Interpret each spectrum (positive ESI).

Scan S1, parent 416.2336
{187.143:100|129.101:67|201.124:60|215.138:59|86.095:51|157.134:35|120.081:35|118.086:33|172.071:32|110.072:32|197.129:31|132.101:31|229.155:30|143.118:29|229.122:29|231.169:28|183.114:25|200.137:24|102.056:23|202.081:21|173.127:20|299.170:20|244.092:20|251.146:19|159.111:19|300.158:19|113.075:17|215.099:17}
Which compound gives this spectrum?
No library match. Formula: undetermined. Fragments with one fitting formula: 157.134 C8H17N2O+, 143.118 C7H15N2O+, 120.081 C8H10N+, 118.086 C5H12NO2+, 102.056 C4H8NO2+. Often a marker: 120.081 (phenylalanine immonium); isomers are possible. Elutes at 3.2 min.

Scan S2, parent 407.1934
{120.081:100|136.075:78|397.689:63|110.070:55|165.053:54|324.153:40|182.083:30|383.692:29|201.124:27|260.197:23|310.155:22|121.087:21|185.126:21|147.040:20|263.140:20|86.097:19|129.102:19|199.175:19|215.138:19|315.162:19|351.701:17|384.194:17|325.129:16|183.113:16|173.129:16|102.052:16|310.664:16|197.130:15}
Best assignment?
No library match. Formula: undetermined. Fragments with one fitting formula: 129.102 C6H13N2O+, 120.081 C8H10N+. Often a marker: 120.081 (phenylalanine immonium); isomers are possible. Elutes at 3.8 min.

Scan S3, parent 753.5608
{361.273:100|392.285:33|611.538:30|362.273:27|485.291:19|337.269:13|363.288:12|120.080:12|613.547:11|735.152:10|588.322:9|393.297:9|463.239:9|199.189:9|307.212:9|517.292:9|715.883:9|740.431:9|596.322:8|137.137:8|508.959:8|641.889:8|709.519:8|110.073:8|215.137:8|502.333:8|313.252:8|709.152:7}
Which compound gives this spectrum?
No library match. Tentative formulas, best first: C42H77N2O9+, score 0.16. Fragments with one fitting formula: 120.080 C8H10N+. Elutes at 5.7 min.

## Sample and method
Species: Homo sapiens
MS platform: maXis
Extract: ethyl acetate and methanol
Material: sputum
Clinical group: cystic fibrosis
Method: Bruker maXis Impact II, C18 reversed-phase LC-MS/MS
Dataset: Longitudinal CF Sputum Samples
Keywords: Cystic Fibrosis
